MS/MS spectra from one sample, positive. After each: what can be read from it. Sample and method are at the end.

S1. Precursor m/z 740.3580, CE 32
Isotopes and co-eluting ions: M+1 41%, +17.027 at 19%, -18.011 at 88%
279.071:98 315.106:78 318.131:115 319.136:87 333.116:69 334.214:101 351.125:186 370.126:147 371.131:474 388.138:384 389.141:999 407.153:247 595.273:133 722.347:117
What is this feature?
Precursor loses H2O to 722.347. Elutes at 12.2 min.

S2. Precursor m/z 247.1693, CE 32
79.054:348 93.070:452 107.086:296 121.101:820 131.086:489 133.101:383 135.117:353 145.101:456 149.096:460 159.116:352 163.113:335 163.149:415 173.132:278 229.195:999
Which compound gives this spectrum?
Peaks explained: 149.096 C10H13O+, 131.086 C10H11+, 121.101 C9H13+. Ion formula C16H23O2+; adduct and structure open. Confidence 0.97. The spectrum may be mixed. Elutes at 12.2 min.

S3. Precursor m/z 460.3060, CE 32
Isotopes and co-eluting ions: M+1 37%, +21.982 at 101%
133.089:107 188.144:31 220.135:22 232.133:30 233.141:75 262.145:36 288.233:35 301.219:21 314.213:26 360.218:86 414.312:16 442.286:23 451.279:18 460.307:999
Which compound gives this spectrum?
Unknown. Elutes at 12.0 min.

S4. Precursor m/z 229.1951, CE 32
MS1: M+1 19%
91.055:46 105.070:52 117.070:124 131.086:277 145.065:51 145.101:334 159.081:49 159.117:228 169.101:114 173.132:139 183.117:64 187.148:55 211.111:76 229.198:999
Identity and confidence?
Precursor loses C3H6 to 187.148, C4H8 to 173.132. Candidate ion formulas, none certain: C17H25+ (score 0.63, explains 64%). Assuming C17H25+: main product ions: 145.101 C11H13+, 131.086 C10H11+. Elutes at 12.2 min.

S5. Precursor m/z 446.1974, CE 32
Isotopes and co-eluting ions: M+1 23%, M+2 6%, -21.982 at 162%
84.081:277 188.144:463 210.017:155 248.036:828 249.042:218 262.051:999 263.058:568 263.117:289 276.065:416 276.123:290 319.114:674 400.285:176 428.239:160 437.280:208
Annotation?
By mass alone: 84.081 C5H10N+. Often a marker: 84.081 (lysine or pipecolate immonium); isomers are possible. Elutes at 11.9 min.

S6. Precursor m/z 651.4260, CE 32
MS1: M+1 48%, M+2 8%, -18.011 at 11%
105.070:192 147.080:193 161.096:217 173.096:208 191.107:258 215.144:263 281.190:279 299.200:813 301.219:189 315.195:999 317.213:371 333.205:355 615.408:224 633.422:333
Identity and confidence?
Peaks explained: 333.205 C20H29O4+, 315.195 C20H27O3+, 299.200 C20H27O2+, 281.190 C20H25O+. Ion formula probably C40H59O7+. Confidence 0.60. Elutes at 12.2 min.

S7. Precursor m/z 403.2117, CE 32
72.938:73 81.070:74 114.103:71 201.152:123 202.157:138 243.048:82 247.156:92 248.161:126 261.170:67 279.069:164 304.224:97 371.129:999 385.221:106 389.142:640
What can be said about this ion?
Assigned ions: 261.170 C13H25O5+, 81.070 C6H9+. Ion formula probably C23H31O6+. Some main peaks are unassigned, so the spectrum may be mixed. The spectrum may be mixed. Elutes at 12.2 min.

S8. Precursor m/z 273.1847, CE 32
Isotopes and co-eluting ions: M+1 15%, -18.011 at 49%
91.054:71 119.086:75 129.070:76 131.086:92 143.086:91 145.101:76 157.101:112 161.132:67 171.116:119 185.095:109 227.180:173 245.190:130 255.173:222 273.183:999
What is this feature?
Precursor loses CO to 245.190, CH2O2 to 227.180. By mass alone: 171.116 C13H15+, 157.101 C12H13+, 131.086 C10H11+. Elutes at 12.2 min.

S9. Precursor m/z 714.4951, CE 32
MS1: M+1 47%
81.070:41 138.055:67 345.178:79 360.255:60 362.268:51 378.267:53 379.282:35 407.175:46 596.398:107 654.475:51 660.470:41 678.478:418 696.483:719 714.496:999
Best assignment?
Fragments: 696.483 C42H66NO7+, 360.255 C22H34NO3+, 138.055 C7H8NO2+. Ion formula probably C42H68NO8+. Confidence 0.61. Elutes at 12.3 min.

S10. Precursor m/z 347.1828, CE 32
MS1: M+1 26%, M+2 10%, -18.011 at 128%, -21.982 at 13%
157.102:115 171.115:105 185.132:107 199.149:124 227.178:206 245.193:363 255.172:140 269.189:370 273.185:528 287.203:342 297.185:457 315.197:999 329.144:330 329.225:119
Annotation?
No annotation. Elutes at 12.3 min.

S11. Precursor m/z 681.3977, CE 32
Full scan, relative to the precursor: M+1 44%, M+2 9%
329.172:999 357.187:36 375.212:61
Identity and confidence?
Ion formula probably C38H58NaO9+. Confidence 0.54. Elutes at 12.2 min.

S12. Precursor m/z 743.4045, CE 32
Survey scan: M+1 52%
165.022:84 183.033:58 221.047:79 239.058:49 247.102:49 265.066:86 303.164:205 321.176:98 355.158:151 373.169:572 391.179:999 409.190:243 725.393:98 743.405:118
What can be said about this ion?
Unknown. Elutes at 12.2 min.

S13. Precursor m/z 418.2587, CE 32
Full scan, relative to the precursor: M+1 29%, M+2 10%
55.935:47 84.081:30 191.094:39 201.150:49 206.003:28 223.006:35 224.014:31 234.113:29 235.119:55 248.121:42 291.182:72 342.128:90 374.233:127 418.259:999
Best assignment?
By mass alone: 84.081 C5H10N+. Often a marker: 84.081 (lysine or pipecolate immonium); isomers are possible. Elutes at 11.9 min.

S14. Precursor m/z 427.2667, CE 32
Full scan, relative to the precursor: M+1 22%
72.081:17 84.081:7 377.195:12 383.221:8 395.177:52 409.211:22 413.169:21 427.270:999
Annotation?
By mass alone: 84.081 C5H10N+, 72.081 C4H10N+. Elutes at 12.1 min.

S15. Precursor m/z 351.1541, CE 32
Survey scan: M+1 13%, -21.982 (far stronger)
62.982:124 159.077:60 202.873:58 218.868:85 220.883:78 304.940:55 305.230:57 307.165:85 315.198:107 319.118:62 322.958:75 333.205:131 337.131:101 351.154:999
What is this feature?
Precursor loses CO2 to 307.165. By mass alone: 159.077 C6H11N2O3+. Elutes at 11.9 min.

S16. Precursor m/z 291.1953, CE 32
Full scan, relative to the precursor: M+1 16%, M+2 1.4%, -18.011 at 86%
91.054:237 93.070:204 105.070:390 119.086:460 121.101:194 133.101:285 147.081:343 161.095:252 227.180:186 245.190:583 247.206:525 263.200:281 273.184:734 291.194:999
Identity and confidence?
Precursor loses H2O to 273.184, CO to 263.200, CO2 to 247.206, CH2O2 to 245.190. Fragment formulas: 247.206 C17H27O+, 245.190 C17H25O+, 119.086 C9H11+. Ion formula C18H27O3+; adduct and structure open. Confidence 1.00. Elutes at 12.2 min.

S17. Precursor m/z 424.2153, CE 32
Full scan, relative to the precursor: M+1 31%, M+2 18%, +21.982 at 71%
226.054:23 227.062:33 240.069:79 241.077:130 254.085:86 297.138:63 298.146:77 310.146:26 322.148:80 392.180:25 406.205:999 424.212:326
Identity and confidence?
Precursor loses H2O to 406.205. Candidate ion formulas, none certain: C24H31N3O2P+ (score 0.19, explains 86%). Elutes at 11.9 min.

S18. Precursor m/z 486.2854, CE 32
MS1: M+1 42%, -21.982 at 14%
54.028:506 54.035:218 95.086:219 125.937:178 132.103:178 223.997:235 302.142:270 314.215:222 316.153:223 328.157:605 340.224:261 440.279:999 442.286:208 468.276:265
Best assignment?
Precursor loses H2O to 468.276, CH2O2 to 440.279. Fragments: 468.276 C28H38NO5+, 440.279 C27H38NO4+, 95.086 C7H11+. Ion formula probably C28H40NO6+. Elutes at 12.1 min.

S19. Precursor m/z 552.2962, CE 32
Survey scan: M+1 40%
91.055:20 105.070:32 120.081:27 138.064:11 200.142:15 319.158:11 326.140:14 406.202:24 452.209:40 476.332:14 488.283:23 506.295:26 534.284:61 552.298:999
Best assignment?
Fragment formulas: 534.284 C32H40NO6+, 452.209 C26H30NO6+, 120.081 C8H10N+, 105.070 C8H9+. Ion formula probably C32H42NO7+. Confidence 0.79. Elutes at 12.1 min.
Chance of each structure for C32H41NO7 [M+H]+: Pyrrospirone M, CC(=O)C1C2C(Oc3ccc(cc3)CC3(O)CC4(CC(O)C(C)(C=O)C2C4=O)C(=O)N3)C2C(C)CC(C)CC12C, p=12%; not listed, p=88%

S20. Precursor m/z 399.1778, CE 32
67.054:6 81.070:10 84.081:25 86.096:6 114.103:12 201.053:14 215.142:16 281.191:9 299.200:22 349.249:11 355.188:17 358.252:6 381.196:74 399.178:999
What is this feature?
By mass alone: 114.103 C5H12N3+, 84.081 C5H10N+, 81.070 C6H9+. Often a marker: 84.081 (lysine or pipecolate immonium); isomers are possible. The spectrum may be mixed. Elutes at 12.2 min.

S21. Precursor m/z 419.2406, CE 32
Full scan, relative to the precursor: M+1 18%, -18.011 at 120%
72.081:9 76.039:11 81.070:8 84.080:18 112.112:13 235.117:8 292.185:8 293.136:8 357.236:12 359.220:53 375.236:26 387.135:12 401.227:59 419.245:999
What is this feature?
Precursor loses C2H4O2 to 359.220. By mass alone: 84.080 C5H10N+, 76.039 C2H6NO2+, 72.081 C4H10N+. Often a marker: 84.080 (lysine or pipecolate immonium); isomers are possible. Elutes at 11.9 min.

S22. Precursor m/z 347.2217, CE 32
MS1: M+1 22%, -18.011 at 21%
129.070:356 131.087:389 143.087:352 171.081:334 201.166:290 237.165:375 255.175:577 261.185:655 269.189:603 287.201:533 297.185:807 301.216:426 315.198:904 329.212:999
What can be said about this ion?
Precursor loses H2O to 329.212, CH2O2 to 301.216, C2H4O2 to 287.201. By mass alone: 129.070 C10H9+. Elutes at 12.0 min.

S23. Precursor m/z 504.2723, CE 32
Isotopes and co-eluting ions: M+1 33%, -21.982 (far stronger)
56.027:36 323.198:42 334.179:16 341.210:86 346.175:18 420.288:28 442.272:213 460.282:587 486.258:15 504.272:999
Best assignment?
Precursor loses CO2 to 460.282. Fragments: 460.282 C28H39NNaO3+, 442.272 C28H37NNaO2+, 341.210 C20H30NaO3+. Likely formula C29H39NO5 ([M+Na]+, ion C29H39NNaO5+). Confidence 0.78. Elutes at 12.3 min.

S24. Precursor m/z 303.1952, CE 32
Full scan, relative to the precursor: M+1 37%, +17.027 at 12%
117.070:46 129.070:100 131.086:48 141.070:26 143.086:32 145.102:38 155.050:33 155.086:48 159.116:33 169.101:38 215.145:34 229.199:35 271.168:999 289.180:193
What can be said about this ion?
Peaks explained: 289.180 C18H25O3+, 155.086 C12H11+, 131.086 C10H11+, 129.070 C10H9+, 117.070 C9H9+. Ion formula probably C19H27O3+. Elutes at 12.2 min.

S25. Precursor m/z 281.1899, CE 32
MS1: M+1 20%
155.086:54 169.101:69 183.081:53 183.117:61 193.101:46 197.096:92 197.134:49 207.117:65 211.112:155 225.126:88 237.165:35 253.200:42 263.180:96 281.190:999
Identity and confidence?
Precursor loses H2O to 263.180. Fragments: 263.180 C20H23+, 211.112 C15H15O+, 207.117 C16H15+, 197.096 C14H13O+, 183.117 C14H15+, 169.101 C13H13+. Tentatively 15-deoxy-PGJ2, CCCCCC=CC=C1C(=O)C=CC1CC=CCCCC(=O)O or a related isomer (C20H28O3, [M+H-2H2O]+). Confidence 0.52. Elutes at 12.2 min.
Chance of each structure for C20H28O3 [M+H-2H2O]+: 15-deoxy-PGJ2, CCCCCC=CC=C1C(=O)C=CC1CC=CCCCC(=O)O, p=21%; not listed, p=79%

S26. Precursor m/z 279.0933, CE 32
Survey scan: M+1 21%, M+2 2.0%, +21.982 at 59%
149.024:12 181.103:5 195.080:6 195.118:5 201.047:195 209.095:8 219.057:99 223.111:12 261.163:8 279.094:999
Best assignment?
Precursor loses C6H6 to 201.047. [M+H]+ of C18H15OP; best candidate, uncertain: Triphenylphosphine oxide, O=P(c1ccccc1)(c1ccccc1)c1ccccc1. Likely class: Benzene and substituted derivatives. Confidence 0.66. Elutes at 12.0 min.
Chance of each structure for C18H15OP [M+H]+: Triphenylphosphine oxide, O=P(c1ccccc1)(c1ccccc1)c1ccccc1, p=66%; not listed, p=34%

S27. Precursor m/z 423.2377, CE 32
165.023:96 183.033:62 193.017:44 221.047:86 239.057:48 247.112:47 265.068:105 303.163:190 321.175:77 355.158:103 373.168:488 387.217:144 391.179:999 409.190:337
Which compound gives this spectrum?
Ion formula C23H35O7+; adduct and structure open. This scan alone may not settle the call. Some main peaks are unassigned, so the spectrum may be mixed. The spectrum may be mixed. Elutes at 12.2 min.

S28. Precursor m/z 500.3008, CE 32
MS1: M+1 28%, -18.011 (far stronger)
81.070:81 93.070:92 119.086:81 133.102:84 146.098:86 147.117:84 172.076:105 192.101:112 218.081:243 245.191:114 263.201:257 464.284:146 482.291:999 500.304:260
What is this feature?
Precursor loses H2O to 482.291. Fragment formulas: 482.291 C29H40NO5+, 263.201 C17H27O2+. Likely formula C29H41NO6 ([M+H]+, ion C29H42NO6+). Confidence 0.80. Elutes at 12.3 min.

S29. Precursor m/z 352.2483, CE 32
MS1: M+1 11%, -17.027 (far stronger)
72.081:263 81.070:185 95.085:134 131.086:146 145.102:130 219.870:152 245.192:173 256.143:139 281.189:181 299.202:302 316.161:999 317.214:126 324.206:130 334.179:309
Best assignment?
Peaks explained: 299.202 C20H27O2+, 131.086 C10H11+, 95.085 C7H11+, 81.070 C6H9+. Ion formula probably C20H34NO4+. Elutes at 12.2 min.

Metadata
Organism: Homo sapiens
MS platform: Thermo Q Exactive HF-X Orbitrap
Run details: material: seminal plasma; birth outcome: Live birth; clinical group: low semen quality; seminal quality: LSQ
Study: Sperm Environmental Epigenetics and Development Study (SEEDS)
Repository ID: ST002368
